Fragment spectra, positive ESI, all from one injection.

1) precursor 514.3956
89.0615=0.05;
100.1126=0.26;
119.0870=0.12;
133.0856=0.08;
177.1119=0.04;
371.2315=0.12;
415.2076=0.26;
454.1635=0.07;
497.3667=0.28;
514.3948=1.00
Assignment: Best ion formula, uncertain: C25H56NO9+. This scan alone may not settle the call. RT 0.9 min.

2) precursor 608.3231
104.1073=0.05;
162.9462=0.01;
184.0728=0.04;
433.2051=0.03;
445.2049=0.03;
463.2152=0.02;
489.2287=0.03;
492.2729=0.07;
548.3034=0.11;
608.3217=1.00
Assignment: Losses from the precursor: C2H4O2 to 548.3034. Small ions: 104.1073 C5H14NO+. Possible markers: 104.1073 (choline). Formula: undetermined. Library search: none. RT 2.0 min.

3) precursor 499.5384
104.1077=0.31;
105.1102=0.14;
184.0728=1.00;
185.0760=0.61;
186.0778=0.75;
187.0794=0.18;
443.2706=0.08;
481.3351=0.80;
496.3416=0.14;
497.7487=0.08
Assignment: Small ions: 104.1077 C5H14NO+. Possible markers: 104.1077 (choline). Formula: undetermined. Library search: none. RT 1.6 min.

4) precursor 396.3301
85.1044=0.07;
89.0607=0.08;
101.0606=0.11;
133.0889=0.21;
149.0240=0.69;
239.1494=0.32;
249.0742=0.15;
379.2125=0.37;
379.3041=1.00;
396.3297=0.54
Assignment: Losses from the precursor: NH3 to 379.3041. Small ions: 101.0606 C5H9O2+, 89.0607 C4H9O2+. Formula: undetermined. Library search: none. RT 1.2 min.

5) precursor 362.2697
91.0558=0.23;
117.0696=0.31 [C9H9+];
119.0862=0.23 [C9H11+];
129.0699=0.30 [C10H9+];
131.0861=0.31 [C10H11+];
143.0856=0.32 [C11H11+];
159.1163=0.23 [C12H15+];
171.1171=0.26 [C13H15+];
185.1316=0.22;
327.2304=1.00
Assignment: Best ion formula, uncertain: C22H36NO3+. RT 0.8 min.

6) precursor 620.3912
104.1079=0.06 [C5H14NO+];
184.0728=0.32 [C5H15NO4P+];
321.2089=0.05;
445.1979=0.04;
457.1992=0.05;
501.2288=0.03;
504.2786=0.09;
522.3511=0.03 [C30H51O5P+•];
560.3036=0.18;
620.3896=1.00 [C31H59NO9P+ precursor]
Assignment: Best ion formula, uncertain: C31H59NO9P+. Class: Glycerophospholipids. RT 1.8 min.

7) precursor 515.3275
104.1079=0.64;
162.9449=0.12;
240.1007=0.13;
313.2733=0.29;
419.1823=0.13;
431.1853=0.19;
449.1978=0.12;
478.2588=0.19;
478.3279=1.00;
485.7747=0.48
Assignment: Small ions: 104.1079 C5H14NO+. Possible markers: 104.1079 (choline). Formula: undetermined. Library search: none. RT 1.6 min.

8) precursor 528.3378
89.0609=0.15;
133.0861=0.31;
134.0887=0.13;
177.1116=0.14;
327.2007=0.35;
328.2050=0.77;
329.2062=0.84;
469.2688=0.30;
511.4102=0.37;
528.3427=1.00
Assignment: Losses from the precursor: C3H9N to 469.2688. Small ions: 89.0609 C4H9O2+. Possible markers: 89.0609 (polyethylene glycol unit). Formula: undetermined. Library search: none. RT 2.0 min.

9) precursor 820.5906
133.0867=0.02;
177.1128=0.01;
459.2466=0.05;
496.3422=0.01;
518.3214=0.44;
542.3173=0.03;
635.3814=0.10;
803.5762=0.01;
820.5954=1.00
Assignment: Best ion formula, uncertain: C47H82NO10+. This spectrum alone may not be enough to confirm it. RT 1.5 min.

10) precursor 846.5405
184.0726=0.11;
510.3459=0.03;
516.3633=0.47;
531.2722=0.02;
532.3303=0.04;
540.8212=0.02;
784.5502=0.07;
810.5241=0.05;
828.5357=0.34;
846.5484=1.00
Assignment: Losses from the precursor: H2O to 828.5357, 2 H2O to 810.5241. Formula: undetermined. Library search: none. RT 2.0 min.

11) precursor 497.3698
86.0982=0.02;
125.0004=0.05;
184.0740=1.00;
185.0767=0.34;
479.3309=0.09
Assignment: Formula candidates: C24H54N2O6P+ 0.23. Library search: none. RT 1.4 min.

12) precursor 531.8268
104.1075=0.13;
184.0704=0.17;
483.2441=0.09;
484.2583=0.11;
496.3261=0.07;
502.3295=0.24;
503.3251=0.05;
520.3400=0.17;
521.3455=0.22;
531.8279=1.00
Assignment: Small ions: 104.1075 C5H14NO+. Possible markers: 104.1075 (choline). Formula: undetermined. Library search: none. RT 1.4 min.

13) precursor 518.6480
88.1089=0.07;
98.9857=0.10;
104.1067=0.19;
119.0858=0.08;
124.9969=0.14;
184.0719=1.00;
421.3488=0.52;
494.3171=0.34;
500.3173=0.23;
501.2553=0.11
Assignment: Small ions: 119.0858 C9H11+, 104.1067 C5H14NO+. Possible markers: 104.1067 (choline). Formula: undetermined. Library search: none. RT 1.3 min.

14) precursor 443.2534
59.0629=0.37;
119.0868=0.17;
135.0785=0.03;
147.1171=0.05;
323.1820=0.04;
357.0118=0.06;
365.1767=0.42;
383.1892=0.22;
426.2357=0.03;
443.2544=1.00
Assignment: Small ions: 147.1171 C11H15+, 119.0868 C9H11+. Formula: undetermined. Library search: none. RT 0.9 min.

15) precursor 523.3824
86.0972=0.03;
104.1074=0.06 [C5H14NO+];
124.9996=0.04;
184.0731=1.00 [C5H15NO4P+];
185.0760=0.29;
340.2926=0.02;
505.3453=0.22
Assignment: A weak lead: LPC O-18:2, C26H52NO6P, [M+NH4]+. RT 1.7 min.

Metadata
Source: Rattus norvegicus
Sample: feeding state: Fed; time: 52 weeks of diet; genotype: low capacity runner; treatment: ad libitum feeding; method: reversed phase LC-QTOF; material: plasma
Project: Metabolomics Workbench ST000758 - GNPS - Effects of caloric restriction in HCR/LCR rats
